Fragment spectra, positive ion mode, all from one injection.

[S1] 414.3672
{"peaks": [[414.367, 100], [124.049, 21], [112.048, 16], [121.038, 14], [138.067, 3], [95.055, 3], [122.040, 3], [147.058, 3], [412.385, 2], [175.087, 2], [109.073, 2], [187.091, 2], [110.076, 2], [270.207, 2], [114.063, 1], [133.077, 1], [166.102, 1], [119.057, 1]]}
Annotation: Formula: undetermined. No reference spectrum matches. tR 7.7 min.

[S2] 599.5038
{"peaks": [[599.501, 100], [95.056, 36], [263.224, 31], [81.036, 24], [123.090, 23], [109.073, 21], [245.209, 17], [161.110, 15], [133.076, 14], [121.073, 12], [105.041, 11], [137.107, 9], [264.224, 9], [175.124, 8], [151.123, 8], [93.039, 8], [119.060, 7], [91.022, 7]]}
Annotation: Fragments with one fitting formula: 151.123 C9H15N2+, 137.107 C8H13N2+, 133.076 C8H9N2+, 119.060 C7H7N2+. Formula: undetermined. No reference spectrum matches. tR 9.2 min.

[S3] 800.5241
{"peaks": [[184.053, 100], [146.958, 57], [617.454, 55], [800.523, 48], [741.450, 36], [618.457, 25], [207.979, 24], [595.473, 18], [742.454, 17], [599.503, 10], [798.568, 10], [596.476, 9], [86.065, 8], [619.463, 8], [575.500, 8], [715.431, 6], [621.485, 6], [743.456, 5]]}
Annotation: Ion formula probably C44H76NNaO8P+. This scan alone may not settle the call. tR 9.3 min.
Assigned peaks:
575.500 = C35H68NaO4+
715.431 = C39H65NaO8P+
741.450 = C41H67NaO8P+
800.523 = precursor

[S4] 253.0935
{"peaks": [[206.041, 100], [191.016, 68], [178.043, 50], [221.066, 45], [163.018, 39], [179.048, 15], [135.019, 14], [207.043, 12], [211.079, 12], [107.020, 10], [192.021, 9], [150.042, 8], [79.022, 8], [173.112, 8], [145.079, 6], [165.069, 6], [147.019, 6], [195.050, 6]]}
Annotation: Mass differences fit CH4O to 221.066. Formula: undetermined. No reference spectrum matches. tR 10.0 min.

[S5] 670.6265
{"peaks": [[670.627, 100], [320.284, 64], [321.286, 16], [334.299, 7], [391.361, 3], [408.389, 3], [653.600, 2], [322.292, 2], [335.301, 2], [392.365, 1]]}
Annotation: Candidate ion formulas, none certain: C43H80N3O2+ 0.59. Top candidate: [M+H]+ of C43H79N3O2. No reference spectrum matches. tR 8.7 min.

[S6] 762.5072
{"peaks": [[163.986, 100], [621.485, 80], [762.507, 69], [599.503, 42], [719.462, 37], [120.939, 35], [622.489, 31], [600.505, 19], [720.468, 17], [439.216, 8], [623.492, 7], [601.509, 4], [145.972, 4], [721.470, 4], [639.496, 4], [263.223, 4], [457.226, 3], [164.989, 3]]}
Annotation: Composition C41H74NNaO8P+; not identified further. Likely class: Glycerophospholipids. This ion alone may not settle the call. tR 8.9 min.
Assigned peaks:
621.485 = C39H66NaO4+
719.462 = C39H69NaO8P+
720.468 = C39H70NaO8P+•
762.507 = precursor

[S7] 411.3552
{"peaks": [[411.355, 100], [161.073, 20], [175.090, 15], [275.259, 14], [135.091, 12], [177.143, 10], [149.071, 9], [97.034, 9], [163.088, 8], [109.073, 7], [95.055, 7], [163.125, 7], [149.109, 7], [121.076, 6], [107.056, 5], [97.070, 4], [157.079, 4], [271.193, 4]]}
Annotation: Fragments with one fitting formula: 135.091 C8H11N2+, 121.076 C7H9N2+. Formula: undetermined. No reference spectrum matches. tR 7.9 min.

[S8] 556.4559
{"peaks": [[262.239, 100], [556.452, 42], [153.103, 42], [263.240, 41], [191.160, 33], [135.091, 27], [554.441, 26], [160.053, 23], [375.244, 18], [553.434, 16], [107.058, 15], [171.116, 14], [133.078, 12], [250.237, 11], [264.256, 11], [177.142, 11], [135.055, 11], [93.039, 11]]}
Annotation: Fragments with one fitting formula: 171.116 C13H15+. Formula: undetermined. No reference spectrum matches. tR 7.5 min.

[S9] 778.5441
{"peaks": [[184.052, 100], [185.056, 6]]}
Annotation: A weak lead: PC 36:6, C44H76NO8P, [M+H]+. This ion alone may not settle the call. tR 7.6 min.

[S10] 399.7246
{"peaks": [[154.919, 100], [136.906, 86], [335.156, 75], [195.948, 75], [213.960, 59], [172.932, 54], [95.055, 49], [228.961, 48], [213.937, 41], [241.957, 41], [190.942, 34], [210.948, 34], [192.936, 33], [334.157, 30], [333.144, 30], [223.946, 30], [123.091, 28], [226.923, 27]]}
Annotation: Likely inorganic or metal-containing ion. tR 9.4 min.

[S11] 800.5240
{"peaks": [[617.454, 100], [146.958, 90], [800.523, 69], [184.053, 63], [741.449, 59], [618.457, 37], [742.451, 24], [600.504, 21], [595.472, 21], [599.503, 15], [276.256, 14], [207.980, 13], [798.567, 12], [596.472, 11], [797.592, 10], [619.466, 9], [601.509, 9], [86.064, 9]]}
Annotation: Ion formula probably C44H76NNaO8P+. This scan alone may not settle the call. tR 7.7 min.
Assigned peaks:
741.449 = C41H67NaO8P+
800.523 = precursor

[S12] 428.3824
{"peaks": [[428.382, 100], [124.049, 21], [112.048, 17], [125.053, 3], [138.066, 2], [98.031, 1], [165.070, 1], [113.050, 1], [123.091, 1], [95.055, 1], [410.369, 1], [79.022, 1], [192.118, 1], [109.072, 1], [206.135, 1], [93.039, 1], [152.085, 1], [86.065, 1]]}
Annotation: Fragments with one fitting formula: 138.066 C6H8N3O+, 123.091 C7H11N2+. Formula: undetermined. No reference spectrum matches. tR 8.0 min.

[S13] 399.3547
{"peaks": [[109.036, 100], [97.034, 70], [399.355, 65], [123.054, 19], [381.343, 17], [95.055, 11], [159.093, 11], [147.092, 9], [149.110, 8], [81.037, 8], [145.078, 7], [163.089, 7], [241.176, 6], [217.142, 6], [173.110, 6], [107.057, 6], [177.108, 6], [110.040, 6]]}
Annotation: Mass differences fit H2O to 381.343. Fragments with one fitting formula: 147.092 C9H11N2+. Formula: undetermined. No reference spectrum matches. tR 7.8 min.

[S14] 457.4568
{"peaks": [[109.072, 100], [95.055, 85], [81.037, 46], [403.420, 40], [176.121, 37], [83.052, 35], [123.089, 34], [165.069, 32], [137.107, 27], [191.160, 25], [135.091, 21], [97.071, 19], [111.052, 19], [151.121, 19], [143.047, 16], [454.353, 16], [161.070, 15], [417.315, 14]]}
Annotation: Fragments with one fitting formula: 137.107 C8H13N2+, 135.091 C8H11N2+. Formula: undetermined. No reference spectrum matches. tR 7.5 min.

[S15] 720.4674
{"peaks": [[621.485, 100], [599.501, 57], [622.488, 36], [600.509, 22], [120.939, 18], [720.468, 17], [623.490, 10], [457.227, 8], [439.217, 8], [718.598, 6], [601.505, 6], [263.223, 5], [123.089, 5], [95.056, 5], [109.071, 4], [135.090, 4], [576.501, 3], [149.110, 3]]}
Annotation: Likely the lipid PA 36:4 (C39H69O8P, [M+Na]+). The selected precursor is its M+1 isotope peak. tR 8.9 min.

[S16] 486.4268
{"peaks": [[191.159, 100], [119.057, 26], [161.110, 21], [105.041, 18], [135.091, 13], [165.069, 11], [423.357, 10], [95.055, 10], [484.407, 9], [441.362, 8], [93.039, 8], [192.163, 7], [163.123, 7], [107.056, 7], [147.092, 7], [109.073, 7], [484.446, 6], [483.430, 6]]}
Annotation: Fragments with one fitting formula: 163.123 C10H15N2+, 147.092 C9H11N2+, 135.091 C8H11N2+. Formula: undetermined. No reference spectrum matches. tR 7.4 min.

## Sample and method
Organism: Asterophora lycoperdoides
Instrument: impact HD
Study design: Wild mushroom fruiting bodies collected at a regional mushroom festival were profiled by untargeted LC-MS/MS to catalogue their metabolites. Samples are many different species with no treatment groups; blanks and QC runs are included.
Setting: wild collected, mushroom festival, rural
Material: mushroom fruiting body tissue
Extract: methanol
Dataset: Mount Pisgah Mushrooms 2019 Samples
Tags: Mushrooms, Mount Pisgah
